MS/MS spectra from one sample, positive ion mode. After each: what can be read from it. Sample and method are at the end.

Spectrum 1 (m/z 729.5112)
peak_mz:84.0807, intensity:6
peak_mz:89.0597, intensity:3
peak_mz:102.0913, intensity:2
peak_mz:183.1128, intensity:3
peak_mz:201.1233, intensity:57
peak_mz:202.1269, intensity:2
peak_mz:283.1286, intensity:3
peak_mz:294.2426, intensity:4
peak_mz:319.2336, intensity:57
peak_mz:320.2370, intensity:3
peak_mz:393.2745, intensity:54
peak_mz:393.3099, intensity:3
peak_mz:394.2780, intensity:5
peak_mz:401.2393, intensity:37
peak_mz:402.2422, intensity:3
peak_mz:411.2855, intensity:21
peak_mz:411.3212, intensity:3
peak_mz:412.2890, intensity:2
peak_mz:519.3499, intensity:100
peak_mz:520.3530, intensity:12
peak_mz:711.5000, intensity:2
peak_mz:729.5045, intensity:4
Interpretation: Small ions: 84.0807 C5H10N+. No confident formula. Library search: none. Observed at 9.4 min.

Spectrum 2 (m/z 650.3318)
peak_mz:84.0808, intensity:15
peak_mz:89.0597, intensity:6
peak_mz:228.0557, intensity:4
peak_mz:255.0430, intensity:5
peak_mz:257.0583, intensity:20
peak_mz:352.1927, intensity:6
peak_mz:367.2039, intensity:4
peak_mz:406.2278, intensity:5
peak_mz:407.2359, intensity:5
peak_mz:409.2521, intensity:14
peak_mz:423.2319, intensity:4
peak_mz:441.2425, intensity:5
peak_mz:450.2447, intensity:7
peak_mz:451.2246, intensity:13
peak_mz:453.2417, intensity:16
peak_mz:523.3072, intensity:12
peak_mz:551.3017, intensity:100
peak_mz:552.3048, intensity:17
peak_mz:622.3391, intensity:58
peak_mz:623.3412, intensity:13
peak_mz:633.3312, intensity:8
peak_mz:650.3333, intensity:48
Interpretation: Small ions: 89.0597 C4H9O2+, 84.0808 C5H10N+. No confident formula. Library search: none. Observed at 9.6 min.

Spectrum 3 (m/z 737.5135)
peak_mz:84.0807, intensity:1
peak_mz:87.0441, intensity:1
peak_mz:89.0597, intensity:2
peak_mz:106.0627, intensity:1, assignment:C5H9NNa+
peak_mz:123.0894, intensity:1
peak_mz:133.0861, intensity:1
peak_mz:201.1237, intensity:1
peak_mz:223.1053, intensity:3, assignment:C9H16N2NaO3+
peak_mz:323.2053, intensity:7
peak_mz:337.2816, intensity:4
peak_mz:423.2219, intensity:6, assignment:C18H32N4NaO6+
peak_mz:424.2289, intensity:1
peak_mz:437.2695, intensity:2, assignment:C15H38N6NaO7+
peak_mz:437.2986, intensity:13
peak_mz:438.3023, intensity:1
peak_mz:523.3223, intensity:3
peak_mz:524.3272, intensity:1
peak_mz:537.3984, intensity:10
peak_mz:538.4021, intensity:1
peak_mz:637.4140, intensity:26, assignment:C31H58N4NaO8+
peak_mz:638.4177, intensity:5
peak_mz:737.5143, intensity:100, assignment:C36H70N6NaO8+ precursor
Interpretation: Ion formula probably C36H70N6NaO8+. This ion alone may not settle the call. Confidence 0.57. Observed at 9.6 min.

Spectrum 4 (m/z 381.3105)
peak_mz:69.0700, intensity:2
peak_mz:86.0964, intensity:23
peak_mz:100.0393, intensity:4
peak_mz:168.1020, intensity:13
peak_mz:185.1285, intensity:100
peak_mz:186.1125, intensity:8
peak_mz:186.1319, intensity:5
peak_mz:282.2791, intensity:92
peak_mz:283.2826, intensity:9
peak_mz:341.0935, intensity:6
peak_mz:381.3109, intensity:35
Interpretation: Formula candidates: C22H41N2O3+ (83% of fragment height). If right, neutral C22H40N2O3, [M+H]+. If C22H41N2O3+: main product ions: 282.2791 C18H36NO+, 186.1125 C9H16NO3+, 185.1285 C9H17N2O2+, 168.1020 C9H14NO2+, 100.0393 C4H6NO2+, 86.0964 C5H12N+. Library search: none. Observed at 9.6 min.

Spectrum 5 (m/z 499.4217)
peak_mz:84.0803, intensity:9, assignment:C5H10N+
peak_mz:86.0959, intensity:7, assignment:C5H12N+
peak_mz:102.0913, intensity:2
peak_mz:168.1018, intensity:3
peak_mz:185.1284, intensity:31, assignment:C9H17N2O2+
peak_mz:186.1124, intensity:3
peak_mz:201.1232, intensity:17, assignment:C9H17N2O3+
peak_mz:280.1223, intensity:3
peak_mz:282.2789, intensity:11, assignment:C18H36NO+
peak_mz:299.3054, intensity:3
peak_mz:303.2389, intensity:2
peak_mz:315.3000, intensity:8, assignment:C18H39N2O2+
peak_mz:381.3105, intensity:82, assignment:C22H41N2O3+
peak_mz:382.3138, intensity:11
peak_mz:397.3061, intensity:8, assignment:C22H41N2O4+
peak_mz:499.4217, intensity:100, assignment:C27H55N4O4+ precursor
Interpretation: Ion formula probably C27H55N4O4+. Confidence 0.82. Observed at 9.7 min.

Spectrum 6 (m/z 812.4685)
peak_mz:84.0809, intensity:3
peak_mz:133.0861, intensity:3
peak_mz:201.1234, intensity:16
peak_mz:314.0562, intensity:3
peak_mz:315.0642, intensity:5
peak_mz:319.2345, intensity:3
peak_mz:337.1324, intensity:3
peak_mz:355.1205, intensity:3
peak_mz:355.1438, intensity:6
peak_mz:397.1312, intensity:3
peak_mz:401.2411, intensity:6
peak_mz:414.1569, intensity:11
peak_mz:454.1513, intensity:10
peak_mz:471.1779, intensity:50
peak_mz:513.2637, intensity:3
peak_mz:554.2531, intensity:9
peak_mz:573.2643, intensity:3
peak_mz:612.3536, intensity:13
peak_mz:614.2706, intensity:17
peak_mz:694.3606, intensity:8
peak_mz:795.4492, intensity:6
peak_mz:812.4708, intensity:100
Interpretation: Small ions: 133.0861 C6H13O3+, 84.0809 C5H10N+. No confident formula. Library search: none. Observed at 9.7 min.

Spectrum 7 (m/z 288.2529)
peak_mz:70.0652, intensity:6, assignment:C4H8N+
peak_mz:88.0757, intensity:100, assignment:C4H10NO+
peak_mz:89.0790, intensity:2
peak_mz:106.0863, intensity:21, assignment:C4H12NO2+
peak_mz:227.2004, intensity:49, assignment:C14H27O2+ (loss of C2H7NO)
peak_mz:228.2038, intensity:5
peak_mz:247.1441, intensity:5
peak_mz:288.2532, intensity:53, assignment:C16H34NO3+ precursor
Interpretation: [M+H]+ of C16H33NO3; a weak lead is Lauryl diethanolamide, CCCCCCCCCCCC(=O)N(CCO)CCO or something close to it. Likely class: Fatty Acyls. Confidence 0.61. Observed at 9.7 min.
Chance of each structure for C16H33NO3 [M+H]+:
Lauryl diethanolamide, CCCCCCCCCCCC(=O)N(CCO)CCO, p=0.61
2-(2-hydroxyethylamino)ethyl dodecanoate, CCCCCCCCCCCC(=O)OCCNCCO, p=0.06
none of these, p=0.33

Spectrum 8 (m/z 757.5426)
peak_mz:84.0808, intensity:10, assignment:C5H10N+
peak_mz:183.1126, intensity:5, assignment:C9H15N2O2+
peak_mz:185.1283, intensity:5, assignment:C9H17N2O2+
peak_mz:201.1233, intensity:87, assignment:C9H17N2O3+
peak_mz:202.1266, intensity:4
peak_mz:243.1342, intensity:3
peak_mz:283.1288, intensity:4, assignment:C13H19N2O5+
peak_mz:319.2336, intensity:64, assignment:C14H31N4O4+
peak_mz:320.2372, intensity:4
peak_mz:322.2739, intensity:3
peak_mz:361.2439, intensity:16, assignment:C16H33N4O5+
peak_mz:379.2952, intensity:28, assignment:C22H39N2O3+
peak_mz:380.2985, intensity:3
peak_mz:397.3060, intensity:17
peak_mz:401.2394, intensity:47, assignment:C18H33N4O6+
peak_mz:402.2429, intensity:3
peak_mz:421.3062, intensity:56, assignment:C24H41N2O4+
peak_mz:422.3099, intensity:6
peak_mz:439.3170, intensity:26, assignment:C24H43N2O5+
peak_mz:519.3500, intensity:100, assignment:C23H47N6O7+
peak_mz:520.3533, intensity:13
peak_mz:757.5408, intensity:7, assignment:C38H73N6O9+ precursor
Interpretation: Ion formula probably C38H73N6O9+. Confidence 0.58. Observed at 9.7 min.

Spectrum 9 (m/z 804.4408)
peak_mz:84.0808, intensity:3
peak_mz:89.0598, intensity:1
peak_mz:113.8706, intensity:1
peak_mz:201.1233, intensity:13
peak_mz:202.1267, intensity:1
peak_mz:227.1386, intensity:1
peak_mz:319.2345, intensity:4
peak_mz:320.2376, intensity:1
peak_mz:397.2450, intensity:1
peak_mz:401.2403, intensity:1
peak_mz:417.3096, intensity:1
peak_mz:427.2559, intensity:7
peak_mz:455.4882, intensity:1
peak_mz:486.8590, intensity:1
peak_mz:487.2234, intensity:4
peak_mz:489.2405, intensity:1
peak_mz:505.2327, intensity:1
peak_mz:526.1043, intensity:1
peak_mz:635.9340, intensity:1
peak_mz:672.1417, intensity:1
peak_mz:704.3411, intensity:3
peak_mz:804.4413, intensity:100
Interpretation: Small ions: 89.0598 C4H9O2+, 84.0808 C5H10N+. No confident formula. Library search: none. Observed at 9.8 min.

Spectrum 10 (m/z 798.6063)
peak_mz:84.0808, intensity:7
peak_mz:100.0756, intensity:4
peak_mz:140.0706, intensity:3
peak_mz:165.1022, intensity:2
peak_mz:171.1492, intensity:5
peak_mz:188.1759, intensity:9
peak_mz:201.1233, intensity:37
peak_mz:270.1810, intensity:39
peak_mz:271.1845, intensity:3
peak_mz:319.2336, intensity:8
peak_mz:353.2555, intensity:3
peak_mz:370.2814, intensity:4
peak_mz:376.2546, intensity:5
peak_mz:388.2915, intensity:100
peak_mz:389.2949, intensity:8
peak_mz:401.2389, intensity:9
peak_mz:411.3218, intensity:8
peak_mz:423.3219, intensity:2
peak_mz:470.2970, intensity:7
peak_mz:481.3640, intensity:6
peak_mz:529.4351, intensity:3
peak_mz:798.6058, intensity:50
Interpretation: Small ions: 171.1492 C9H19N2O+, 84.0808 C5H10N+. No confident formula. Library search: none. Observed at 9.8 min.

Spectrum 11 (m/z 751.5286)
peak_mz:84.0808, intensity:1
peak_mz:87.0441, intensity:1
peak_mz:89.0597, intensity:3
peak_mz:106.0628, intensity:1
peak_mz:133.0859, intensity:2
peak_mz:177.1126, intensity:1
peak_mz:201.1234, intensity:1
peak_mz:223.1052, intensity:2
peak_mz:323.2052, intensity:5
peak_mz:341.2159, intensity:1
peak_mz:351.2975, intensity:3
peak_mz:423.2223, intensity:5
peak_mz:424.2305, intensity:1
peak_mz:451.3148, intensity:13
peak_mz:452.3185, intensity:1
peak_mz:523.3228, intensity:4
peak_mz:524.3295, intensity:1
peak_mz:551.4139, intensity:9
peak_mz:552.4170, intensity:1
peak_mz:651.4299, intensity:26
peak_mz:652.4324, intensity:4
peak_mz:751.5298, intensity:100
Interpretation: Small ions: 133.0859 C6H13O3+, 89.0597 C4H9O2+. No confident formula. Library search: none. Observed at 9.9 min.

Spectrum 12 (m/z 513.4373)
peak_mz:84.0807, intensity:14, assignment:C5H10N+
peak_mz:86.0964, intensity:9, assignment:C5H12N+
peak_mz:100.0390, intensity:2
peak_mz:102.0911, intensity:2
peak_mz:103.1226, intensity:2
peak_mz:165.1021, intensity:2
peak_mz:168.1018, intensity:4, assignment:C9H14NO2+
peak_mz:183.1126, intensity:2
peak_mz:185.1284, intensity:34, assignment:C9H17N2O2+
peak_mz:186.1122, intensity:2
peak_mz:201.1232, intensity:26, assignment:C9H17N2O3+
peak_mz:296.2944, intensity:12, assignment:C19H38NO+
peak_mz:303.2387, intensity:3, assignment:C14H31N4O3+
peak_mz:312.2891, intensity:2
peak_mz:313.3208, intensity:3, assignment:C19H41N2O+
peak_mz:329.3155, intensity:10, assignment:C19H41N2O2+
peak_mz:395.3267, intensity:77, assignment:C23H43N2O3+
peak_mz:396.3297, intensity:10
peak_mz:411.3220, intensity:9, assignment:C23H43N2O4+
peak_mz:513.4373, intensity:100, assignment:C28H57N4O4+ precursor
Interpretation: Ion formula probably C28H57N4O4+. Confidence 0.80. Observed at 9.9 min.

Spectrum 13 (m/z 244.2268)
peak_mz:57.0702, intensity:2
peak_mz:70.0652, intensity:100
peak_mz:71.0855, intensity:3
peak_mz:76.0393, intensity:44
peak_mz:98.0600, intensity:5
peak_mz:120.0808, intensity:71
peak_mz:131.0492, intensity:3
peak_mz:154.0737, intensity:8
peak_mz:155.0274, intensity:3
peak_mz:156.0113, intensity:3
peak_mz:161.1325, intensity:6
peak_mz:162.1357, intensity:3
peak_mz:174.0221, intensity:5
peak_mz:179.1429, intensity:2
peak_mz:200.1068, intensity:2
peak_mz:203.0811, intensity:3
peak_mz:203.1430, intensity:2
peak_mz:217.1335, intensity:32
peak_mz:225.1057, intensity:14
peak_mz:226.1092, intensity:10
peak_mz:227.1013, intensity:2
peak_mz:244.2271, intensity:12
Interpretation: Small ions: 76.0393 C2H6NO2+, 70.0652 C4H8N+. Formula candidates: C14H30NO2+ (48% of fragment height). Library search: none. Observed at 9.9 min.

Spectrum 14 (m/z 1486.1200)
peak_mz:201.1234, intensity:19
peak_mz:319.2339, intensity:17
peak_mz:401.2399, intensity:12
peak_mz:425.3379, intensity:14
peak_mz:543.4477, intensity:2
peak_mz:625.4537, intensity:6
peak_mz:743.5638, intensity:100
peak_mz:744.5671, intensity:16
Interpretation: The ion is C76H149N12O16+. This ion alone may not settle the call. Much of the strong signal is not assigned to this ion. Observed at 10.1 min.

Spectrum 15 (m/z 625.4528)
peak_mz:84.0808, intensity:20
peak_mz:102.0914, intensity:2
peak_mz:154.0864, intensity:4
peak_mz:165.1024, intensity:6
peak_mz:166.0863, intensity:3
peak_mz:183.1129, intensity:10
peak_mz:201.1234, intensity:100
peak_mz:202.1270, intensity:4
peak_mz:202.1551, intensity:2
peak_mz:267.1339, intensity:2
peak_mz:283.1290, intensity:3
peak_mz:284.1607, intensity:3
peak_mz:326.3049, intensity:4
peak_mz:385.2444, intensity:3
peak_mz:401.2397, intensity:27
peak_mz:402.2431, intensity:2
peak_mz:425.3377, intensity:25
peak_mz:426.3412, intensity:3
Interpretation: Formula candidates: C33H61N4O7+ (90% of fragment height). If C33H61N4O7+: fragment formulas: 425.3377 C24H45N2O4+, 401.2397 C18H33N4O6+, 326.3049 C20H40NO2+, 201.1234 C9H17N2O3+, 183.1129 C9H15N2O2+, 165.1024 C9H13N2O+, 84.0808 C5H10N+. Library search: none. Observed at 10.2 min.

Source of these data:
Organism: Micromonospora chokoriensis
Instrument: Q Exactive
Study design: Micromonospora chokoriensis strains were grown on A1 agar and extracted to look for desferrioxamine and ferrioxamine siderophores.
Sample: method: Q Exactive; medium: A1 agar; extract: Bligh and Dyer extraction, lower layer, methanol reconstituted
Dataset: Micromonospora DesFerrioxamines
